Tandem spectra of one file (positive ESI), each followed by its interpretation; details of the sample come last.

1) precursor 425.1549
strong (>30%): 188.070 [C11H10NO2+] 243.048
medium (5-30%): 146.060 [C9H8NO+] 189.073 205.098 [C11H13N2O2+]
weak (<5%): 159.091 [C10H11N2+]
Best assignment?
C19H25N2O9+; most likely C19H24N2O9 as [M+H]+. No structure assigned. This scan alone may not settle the call. RT = 0.8 min

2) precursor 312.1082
strong (>30%): 132.044 [C8H6NO+ (loss of C6H12O6)] 150.055 [C8H8NO2+ (loss of C6H10O5)]
medium (5-30%): 133.048 146.061 149.053 151.059 162.054 [C9H8NO2+ (loss of C5H10O5)] 174.054 188.070 [C11H10NO2+ (loss of C3H8O5)] 192.066
What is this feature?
C14H18NO7+; most likely C14H17NO7 as [M+H]+. No structure assigned. RT = 1.0 min.
Chance of each structure for C14H17NO7 [M+H]+: OCC1OC(OC2C(O)=Nc3ccccc32)C(O)C(O)C1O (0.11); other (0.89)

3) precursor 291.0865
strong (>30%): 123.043 [C7H7O2+ (loss of C8H8O4)] 139.039 [C7H7O3+ (loss of C8H8O3)] 147.044 [C9H7O2+ (loss of C6H8O4)]
medium (5-30%): 119.049 [C8H7O+ (loss of C7H8O5)] 127.042 135.047 143.050 151.040 161.058 165.055 173.070 179.073 189.055 207.067
What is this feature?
Ion formula probably C15H15O6+. The call may need more than this one scan. RT = 1.2 min

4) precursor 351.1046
strong (>30%): 163.039 [C9H7O3+ (loss of C6H13NaO5)]
medium (5-30%): 135.044 [C8H7O2+] 145.028 [C9H5O2+]
weak (<5%): 117.033 [C8H5O+]
What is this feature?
C15H20NaO8+; most likely C15H20O8 as [M+Na]+. No structure assigned. Another ion of the same compound would help confirm this. RT = 1.6 min

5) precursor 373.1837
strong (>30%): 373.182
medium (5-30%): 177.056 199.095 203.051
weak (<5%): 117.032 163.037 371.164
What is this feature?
The ion is C16H30NaO8+. This scan alone may not settle the call. RT = 2.8 min

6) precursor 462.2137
strong (>30%): 300.159 [C18H22NO3+ (loss of C6H10O5)]
medium (5-30%): 301.162 462.215 [precursor]
Identity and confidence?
C24H32NO8+; most likely C24H31NO8 as [M+H]+. No structure assigned. RT = 3.1 min.
Chance of each structure for C24H31NO8 [M+H]+: grycoerysodine, COc1cc2c(cc1OC1OC(CO)C(O)C(O)C1O)CCN1CC=C3C=CC(OC)CC321 (0.21); other (0.79)

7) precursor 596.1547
strong (>30%): 130.049 [C5H8NO3+] 139.038 [C7H7O3+] 291.086 [C15H15O6+] 303.033 329.080 [C13H17N2O6S+] 458.123 [C18H24N3O9S+ (loss of C7H6O3)]
medium (5-30%): 123.044 [C7H7O2+] 183.011 [C8H7O3S+] 226.053 [C10H12NO3S+] 282.044 [C8H12NO10+] 312.053 [C13H14NO6S+] 330.082 383.090 521.118
Identity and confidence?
Ion formula probably C25H30N3O12S+. RT = 3.1 min

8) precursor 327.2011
strong (>30%): 135.116 [C10H15+ (loss of C4H16O8)] 310.165
medium (5-30%): 107.085 [C8H11+] 108.087 136.121 139.036 147.043 [C9H7O2+ (loss of C5H24O6)] 166.052 194.081 254.095 255.102 279.135 311.170 325.140
Identity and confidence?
Likely heptaethylene glycol, OCCOCCOCCOCCOCCOCCOCCO (C14H30O8, [M+H]+). This scan alone may not settle the call. RT = 3.1 min.
Chance of each structure for C14H30O8 [M+H]+: heptaethylene glycol, OCCOCCOCCOCCOCCOCCOCCO (0.87); other (0.13)

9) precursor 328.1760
strong (>30%): 135.116 [C10H15+ (loss of C6H11NO6)] 310.163 [C16H24NO5+ (loss of H2O)]
medium (5-30%): 107.085 [C8H11+] 136.122 188.055 [C7H10NO5+ (loss of C9H16O)] 254.102 [C12H16NO5+ (loss of C4H10O)] 255.105 311.168 328.176 [precursor]
weak (<5%): 194.086
What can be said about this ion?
C16H26NO6+; most likely C16H25NO6 as [M+H]+. No structure assigned. RT = 3.1 min

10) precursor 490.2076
strong (>30%): 328.154 [C19H22NO4+ (loss of C6H10O5)]
medium (5-30%): 329.157 490.209 [precursor]
Which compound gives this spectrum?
Ion formula probably C25H32NO9+. RT = 3.2 min

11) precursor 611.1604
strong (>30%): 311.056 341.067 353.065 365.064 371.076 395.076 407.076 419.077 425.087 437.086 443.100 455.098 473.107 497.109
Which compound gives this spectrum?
The ion is C27H31O16+. RT = 3.2 min

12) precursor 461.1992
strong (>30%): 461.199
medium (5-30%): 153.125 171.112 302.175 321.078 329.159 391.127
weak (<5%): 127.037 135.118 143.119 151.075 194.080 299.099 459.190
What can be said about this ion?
The ion is C19H34NaO11+. Another ion of the same compound would help confirm this. RT = 3.4 min

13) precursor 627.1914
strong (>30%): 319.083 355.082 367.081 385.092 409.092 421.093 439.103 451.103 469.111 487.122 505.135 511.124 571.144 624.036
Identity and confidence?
The ion is C28H35O16+. This scan alone may not settle the call. Some main peaks are unassigned, so the spectrum may be mixed. RT = 3.4 min

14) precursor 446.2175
strong (>30%): 284.164 [C18H22NO2+ (loss of C6H10O5)]
medium (5-30%): 285.168 446.218 [precursor]
What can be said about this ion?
Ion formula probably C24H32NO7+. RT = 3.6 min

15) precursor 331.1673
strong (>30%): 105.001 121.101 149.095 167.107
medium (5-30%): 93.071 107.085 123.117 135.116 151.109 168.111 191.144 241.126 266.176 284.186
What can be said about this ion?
Fragments with one fitting formula: 135.116 C10H15+, 123.117 C9H15+, 121.101 C9H13+, 107.085 C8H11+. RT = 3.8 min

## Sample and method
Source given for the study: food metagenome
MS platform: maXis
Method: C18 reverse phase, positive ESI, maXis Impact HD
Extract: ethanol-water
Material: beverage
Data set: GFOP - Food - Plate1-26;28
Keywords: Food, Global FoodOmics, GFOP, Beverage
MassIVE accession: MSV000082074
